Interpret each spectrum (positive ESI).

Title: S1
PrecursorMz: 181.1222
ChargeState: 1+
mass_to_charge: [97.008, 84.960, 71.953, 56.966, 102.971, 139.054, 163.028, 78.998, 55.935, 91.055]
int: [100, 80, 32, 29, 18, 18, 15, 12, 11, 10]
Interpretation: Ion formula probably C11H17O2+. This spectrum alone may not be enough to confirm it. Some main peaks are unassigned, so the spectrum may be mixed. tR 3.7 min.

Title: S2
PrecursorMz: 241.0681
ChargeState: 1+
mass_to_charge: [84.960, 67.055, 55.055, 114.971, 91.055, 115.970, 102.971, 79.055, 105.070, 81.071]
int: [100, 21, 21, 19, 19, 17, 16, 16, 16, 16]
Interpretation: Ion formula probably C9H14NaO6+. Some main peaks are unassigned, so the spectrum may be mixed. tR 3.7 min.

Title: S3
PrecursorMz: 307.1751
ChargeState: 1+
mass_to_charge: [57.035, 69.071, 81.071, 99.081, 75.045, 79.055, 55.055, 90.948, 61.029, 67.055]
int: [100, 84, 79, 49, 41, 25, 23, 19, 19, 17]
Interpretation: C14H27O7+; most likely C14H26O7 as [M+H]+. No structure assigned. Confidence 0.85. tR 3.8 min.
Fragment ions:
99.081 C6H11O+
81.071 C6H9+
79.055 C6H7+
75.045 C3H7O2+
69.071 C5H9+
67.055 C5H7+
61.029 C2H5O2+
57.035 C3H5O+
55.055 C4H7+

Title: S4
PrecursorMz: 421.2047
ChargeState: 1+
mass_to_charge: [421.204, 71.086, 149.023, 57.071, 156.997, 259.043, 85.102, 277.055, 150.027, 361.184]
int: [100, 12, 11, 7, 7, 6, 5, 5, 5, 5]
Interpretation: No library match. No formula scored well. Low-mass fragments fit 85.102 C6H13+, 71.086 C5H11+. tR 3.9 min.

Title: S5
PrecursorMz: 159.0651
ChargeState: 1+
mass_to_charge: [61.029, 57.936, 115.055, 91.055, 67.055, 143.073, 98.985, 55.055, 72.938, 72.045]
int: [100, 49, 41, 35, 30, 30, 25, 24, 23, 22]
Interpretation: C7H11O4+; most likely C7H10O4 as [M+H]+. No structure assigned. tR 3.9 min.

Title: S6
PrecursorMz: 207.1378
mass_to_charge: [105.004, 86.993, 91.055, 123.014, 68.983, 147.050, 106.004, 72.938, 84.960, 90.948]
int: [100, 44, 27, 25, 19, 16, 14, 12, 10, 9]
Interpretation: Composition C13H19O2+; not identified further. This ion alone may not settle the call. Some main peaks are unassigned, so the spectrum may be mixed. tR 3.9 min.

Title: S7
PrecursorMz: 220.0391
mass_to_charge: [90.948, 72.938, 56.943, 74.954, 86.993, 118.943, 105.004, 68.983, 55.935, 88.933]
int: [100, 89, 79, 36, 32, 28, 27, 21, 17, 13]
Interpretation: Likely inorganic or metal-containing ion. Confidence 0.80. tR 3.9 min.

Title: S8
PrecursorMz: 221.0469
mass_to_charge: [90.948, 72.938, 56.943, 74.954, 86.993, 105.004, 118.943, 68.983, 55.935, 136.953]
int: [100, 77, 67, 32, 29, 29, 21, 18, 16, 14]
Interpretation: Likely inorganic or metal-containing ion. Confidence 0.80. tR 3.9 min.

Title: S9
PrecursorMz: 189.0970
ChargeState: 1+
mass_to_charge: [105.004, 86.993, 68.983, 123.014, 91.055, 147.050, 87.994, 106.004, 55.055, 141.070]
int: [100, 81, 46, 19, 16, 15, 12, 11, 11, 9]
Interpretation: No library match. No formula scored well. Losses from the precursor: C3H6 to 147.050. tR 3.9 min.

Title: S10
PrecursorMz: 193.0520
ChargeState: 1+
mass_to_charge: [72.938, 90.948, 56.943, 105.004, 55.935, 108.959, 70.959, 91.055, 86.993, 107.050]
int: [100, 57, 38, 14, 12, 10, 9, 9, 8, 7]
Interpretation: Probably not a sample metabolite as such: iron adduct ion, FeC6H17O3+. Confidence 0.95. tR 4.0 min.

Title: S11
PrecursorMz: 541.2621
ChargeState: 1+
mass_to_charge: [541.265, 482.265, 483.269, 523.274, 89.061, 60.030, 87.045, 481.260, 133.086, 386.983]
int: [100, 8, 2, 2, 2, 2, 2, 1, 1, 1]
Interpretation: Composition C22H46KO12+; not identified further. This ion alone may not settle the call. tR 4.0 min.

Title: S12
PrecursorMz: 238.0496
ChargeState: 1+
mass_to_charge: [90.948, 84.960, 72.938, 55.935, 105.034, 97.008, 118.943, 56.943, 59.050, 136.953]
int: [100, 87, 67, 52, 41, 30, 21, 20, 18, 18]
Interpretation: Likely inorganic or metal-containing ion. Confidence 0.80. tR 4.0 min.

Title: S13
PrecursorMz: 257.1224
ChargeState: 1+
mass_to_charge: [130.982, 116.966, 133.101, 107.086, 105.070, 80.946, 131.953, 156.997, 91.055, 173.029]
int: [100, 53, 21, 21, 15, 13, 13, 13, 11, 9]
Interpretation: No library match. No formula scored well. Low-mass fragments fit 107.086 C8H11+, 105.070 C8H9+, 91.055 C7H7+. tR 4.0 min.

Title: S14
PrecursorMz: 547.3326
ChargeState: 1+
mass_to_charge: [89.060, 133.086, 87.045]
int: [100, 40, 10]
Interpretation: [M+H]+ of C24H50O13, probably dodecaethylene glycol, OCCOCCOCCOCCOCCOCCOCCOCCOCCOCCOCCOCCO. Likely class: Organooxygen compounds. Confidence 0.84. tR 4.0 min.
Chance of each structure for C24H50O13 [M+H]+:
dodecaethylene glycol, OCCOCCOCCOCCOCCOCCOCCOCCOCCOCCOCCOCCO 0.84
not listed 0.16
Fragment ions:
133.086 C6H13O3+
89.060 C4H9O2+
87.045 C4H7O2+

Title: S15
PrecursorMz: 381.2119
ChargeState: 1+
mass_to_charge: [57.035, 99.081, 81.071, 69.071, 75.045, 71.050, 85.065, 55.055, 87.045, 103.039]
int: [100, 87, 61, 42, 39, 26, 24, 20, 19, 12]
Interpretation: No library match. No formula scored well. Low-mass fragments fit 103.039 C4H7O3+, 99.081 C6H11O+, 87.045 C4H7O2+, 85.065 C5H9O+, 81.071 C6H9+, 75.045 C3H7O2+, 71.050 C4H7O+, 69.071 C5H9+. tR 4.0 min.

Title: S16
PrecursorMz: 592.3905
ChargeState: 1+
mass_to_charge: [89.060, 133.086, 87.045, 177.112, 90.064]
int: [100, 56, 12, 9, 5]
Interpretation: C26H58NO13+; most likely C26H54O13 as [M+NH4]+. No structure assigned. Likely class: Organooxygen compounds. Confidence 0.76. tR 4.0 min.
Chance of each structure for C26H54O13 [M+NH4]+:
CCOCCOCCOCCOCCOCCOCCOCCOCCOCCOCCOCCOCCO 0.43
OCCOCCOCCOCCOCCOCCCCOCCOCCOCCOCCOCCOCCO 0.05
not listed 0.52
Fragment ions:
133.086 C6H13O3+
89.060 C4H9O2+
87.045 C4H7O2+

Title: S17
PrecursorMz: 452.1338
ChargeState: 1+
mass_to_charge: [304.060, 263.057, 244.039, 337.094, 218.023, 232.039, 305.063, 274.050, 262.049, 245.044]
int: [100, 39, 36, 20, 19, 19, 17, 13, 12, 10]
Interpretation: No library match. No formula scored well. tR 4.1 min.

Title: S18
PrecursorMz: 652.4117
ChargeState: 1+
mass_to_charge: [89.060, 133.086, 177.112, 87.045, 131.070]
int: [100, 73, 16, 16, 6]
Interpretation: [M+NH4]+ of C28H58O15, probably HO-PEG14-OH, OCCOCCOCCOCCOCCOCCOCCOCCOCCOCCOCCOCCOCCOCCO. Likely class: Organooxygen compounds. Confidence 0.86. tR 4.2 min.
Chance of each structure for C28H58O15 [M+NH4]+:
HO-PEG14-OH, OCCOCCOCCOCCOCCOCCOCCOCCOCCOCCOCCOCCOCCOCCO 0.86
not listed 0.14
Fragment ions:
133.086 C6H13O3+
131.070 C6H11O3+
89.060 C4H9O2+
87.045 C4H7O2+

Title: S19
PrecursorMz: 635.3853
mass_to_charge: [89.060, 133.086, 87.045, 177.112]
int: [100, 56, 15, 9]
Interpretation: [M+H]+ of C28H58O15, probably HO-PEG14-OH, OCCOCCOCCOCCOCCOCCOCCOCCOCCOCCOCCOCCOCCOCCO. Likely class: Organooxygen compounds. Confidence 0.83. tR 4.2 min.
Chance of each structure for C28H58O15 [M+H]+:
HO-PEG14-OH, OCCOCCOCCOCCOCCOCCOCCOCCOCCOCCOCCOCCOCCOCCO 0.83
not listed 0.17
Fragment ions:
133.086 C6H13O3+
89.060 C4H9O2+
87.045 C4H7O2+

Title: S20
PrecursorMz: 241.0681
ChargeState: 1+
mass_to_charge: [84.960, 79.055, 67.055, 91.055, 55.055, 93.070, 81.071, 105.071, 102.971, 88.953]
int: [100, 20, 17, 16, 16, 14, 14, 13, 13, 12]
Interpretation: Ion formula probably C9H14NaO6+. Some main peaks are unassigned, so the spectrum may be mixed. tR 4.2 min.

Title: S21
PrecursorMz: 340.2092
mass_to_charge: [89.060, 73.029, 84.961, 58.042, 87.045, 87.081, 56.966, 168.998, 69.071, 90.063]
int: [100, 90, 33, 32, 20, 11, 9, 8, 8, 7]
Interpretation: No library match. No formula scored well. Low-mass fragments fit 89.060 C4H9O2+, 87.081 C5H11O+, 87.045 C4H7O2+, 73.029 C3H5O2+. Often a marker: 89.060 (polyethylene glycol unit); isomers are possible. tR 4.2 min.

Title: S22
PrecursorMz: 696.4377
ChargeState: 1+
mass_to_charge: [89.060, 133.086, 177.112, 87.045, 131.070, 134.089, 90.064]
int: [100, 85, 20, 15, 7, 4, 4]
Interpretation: [M+NH4]+ of C30H62O16, probably HO-PEG15-OH, OCCOCCOCCOCCOCCOCCOCCOCCOCCOCCOCCOCCOCCOCCOCCO. Likely class: Organooxygen compounds. Confidence 0.89. tR 4.2 min.
Chance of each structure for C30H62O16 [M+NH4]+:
HO-PEG15-OH, OCCOCCOCCOCCOCCOCCOCCOCCOCCOCCOCCOCCOCCOCCOCCO 0.89
not listed 0.11
Fragment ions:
133.086 C6H13O3+
131.070 C6H11O3+
89.060 C4H9O2+
87.045 C4H7O2+

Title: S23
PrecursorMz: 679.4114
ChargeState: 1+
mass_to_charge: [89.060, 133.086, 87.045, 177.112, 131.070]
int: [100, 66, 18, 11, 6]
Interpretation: [M+H]+ of C30H62O16, probably HO-PEG15-OH, OCCOCCOCCOCCOCCOCCOCCOCCOCCOCCOCCOCCOCCOCCOCCO. Likely class: Organooxygen compounds. Confidence 0.86. tR 4.3 min.
Chance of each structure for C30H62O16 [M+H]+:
HO-PEG15-OH, OCCOCCOCCOCCOCCOCCOCCOCCOCCOCCOCCOCCOCCOCCOCCO 0.86
not listed 0.14
Fragment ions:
133.086 C6H13O3+
131.070 C6H11O3+
89.060 C4H9O2+
87.045 C4H7O2+

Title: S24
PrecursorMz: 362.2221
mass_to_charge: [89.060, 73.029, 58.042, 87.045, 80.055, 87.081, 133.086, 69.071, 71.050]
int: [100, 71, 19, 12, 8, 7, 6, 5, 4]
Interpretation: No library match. No formula scored well. Low-mass fragments fit 89.060 C4H9O2+, 87.081 C5H11O+, 87.045 C4H7O2+, 73.029 C3H5O2+, 69.071 C5H9+. Often a marker: 89.060 (polyethylene glycol unit); isomers are possible. tR 4.3 min.

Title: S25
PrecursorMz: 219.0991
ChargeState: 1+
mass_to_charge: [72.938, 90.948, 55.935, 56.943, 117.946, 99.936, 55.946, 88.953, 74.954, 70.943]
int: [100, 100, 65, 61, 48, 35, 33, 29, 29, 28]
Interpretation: Composition C11H16NaO3+; not identified further. This ion alone may not settle the call. Some main peaks are unassigned, so the spectrum may be mixed. tR 4.3 min.

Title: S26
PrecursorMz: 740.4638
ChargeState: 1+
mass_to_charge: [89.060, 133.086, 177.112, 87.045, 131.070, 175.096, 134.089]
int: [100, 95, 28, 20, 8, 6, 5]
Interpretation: [M+NH4]+ of C32H66O17, probably HO-PEG16-OH, OCCOCCOCCOCCOCCOCCOCCOCCOCCOCCOCCOCCOCCOCCOCCOCCO. Likely class: Organooxygen compounds. Confidence 0.84. tR 4.3 min.
Chance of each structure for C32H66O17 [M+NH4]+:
HO-PEG16-OH, OCCOCCOCCOCCOCCOCCOCCOCCOCCOCCOCCOCCOCCOCCOCCOCCO 0.84
not listed 0.16
Fragment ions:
133.086 C6H13O3+
131.070 C6H11O3+
89.060 C4H9O2+
87.045 C4H7O2+

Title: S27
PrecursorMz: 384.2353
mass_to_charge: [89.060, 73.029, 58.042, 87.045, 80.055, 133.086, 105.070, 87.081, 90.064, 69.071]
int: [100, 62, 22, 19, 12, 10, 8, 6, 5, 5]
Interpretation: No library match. Candidate ion formulas, none certain: C18H35NNaO6+ (score 0.10, explains 57%). Low-mass fragments fit 105.070 C8H9+, 89.060 C4H9O2+, 87.081 C5H11O+, 87.045 C4H7O2+, 73.029 C3H5O2+. Often a marker: 89.060 (polyethylene glycol unit); isomers are possible. tR 4.3 min.

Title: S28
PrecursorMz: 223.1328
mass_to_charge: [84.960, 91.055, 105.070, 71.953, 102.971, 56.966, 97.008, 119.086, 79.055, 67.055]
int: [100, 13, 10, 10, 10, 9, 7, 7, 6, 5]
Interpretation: Ion formula probably C13H19O3+. This spectrum alone may not be enough to confirm it. Some main peaks are unassigned, so the spectrum may be mixed. tR 4.3 min.

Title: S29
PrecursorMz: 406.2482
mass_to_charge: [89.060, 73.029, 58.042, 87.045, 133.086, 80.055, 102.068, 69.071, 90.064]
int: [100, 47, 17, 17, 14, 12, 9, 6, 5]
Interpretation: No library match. No formula scored well. Low-mass fragments fit 89.060 C4H9O2+, 87.045 C4H7O2+, 73.029 C3H5O2+, 69.071 C5H9+. Often a marker: 89.060 (polyethylene glycol unit); isomers are possible. tR 4.4 min.

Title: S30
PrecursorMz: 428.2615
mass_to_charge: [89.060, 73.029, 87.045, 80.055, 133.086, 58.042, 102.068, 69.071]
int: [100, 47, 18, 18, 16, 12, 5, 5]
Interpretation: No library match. No formula scored well. Low-mass fragments fit 89.060 C4H9O2+, 87.045 C4H7O2+, 73.029 C3H5O2+. Often a marker: 89.060 (polyethylene glycol unit); isomers are possible. tR 4.4 min.

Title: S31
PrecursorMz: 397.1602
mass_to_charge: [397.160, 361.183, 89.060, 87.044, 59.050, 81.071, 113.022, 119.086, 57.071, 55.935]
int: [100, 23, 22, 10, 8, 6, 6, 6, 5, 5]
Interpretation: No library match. No formula scored well. Low-mass fragments fit 89.060 C4H9O2+, 87.044 C4H7O2+, 81.071 C6H9+. Often a marker: 89.060 (polyethylene glycol unit); isomers are possible. tR 4.4 min.

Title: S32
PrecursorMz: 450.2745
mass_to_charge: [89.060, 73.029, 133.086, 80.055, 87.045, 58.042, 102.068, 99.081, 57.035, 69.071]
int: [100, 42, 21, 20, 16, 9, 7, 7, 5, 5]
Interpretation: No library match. No formula scored well. Low-mass fragments fit 99.081 C6H11O+, 89.060 C4H9O2+, 87.045 C4H7O2+, 73.029 C3H5O2+, 69.071 C5H9+. Often a marker: 89.060 (polyethylene glycol unit); isomers are possible. tR 4.5 min.

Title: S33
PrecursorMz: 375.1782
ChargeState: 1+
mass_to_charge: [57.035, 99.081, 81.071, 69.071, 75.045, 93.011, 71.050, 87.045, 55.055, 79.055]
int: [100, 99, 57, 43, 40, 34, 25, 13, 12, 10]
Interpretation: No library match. No formula scored well. Low-mass fragments fit 99.081 C6H11O+, 87.045 C4H7O2+, 81.071 C6H9+, 79.055 C6H7+, 75.045 C3H7O2+, 71.050 C4H7O+, 69.071 C5H9+. tR 4.5 min.

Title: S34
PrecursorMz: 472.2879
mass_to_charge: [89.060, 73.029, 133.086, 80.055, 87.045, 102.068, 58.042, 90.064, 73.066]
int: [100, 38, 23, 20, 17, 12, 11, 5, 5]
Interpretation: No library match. No formula scored well. Low-mass fragments fit 89.060 C4H9O2+, 87.045 C4H7O2+, 73.029 C3H5O2+. Often a marker: 89.060 (polyethylene glycol unit); isomers are possible. tR 4.5 min.

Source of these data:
Sample origin: Desmonostoc muscorum
MS platform: Q Exactive Focus
Preparation in this study: SPE fractionation with n-hexane, ethyl acetate and methanol; analysed on a Q Exactive Focus.
Run details: method: Q Exactive Focus; material: cyanobacterial biomass extract; strain: LEGE 12446
Study: Desmonostoc muscorum LEGE 12446
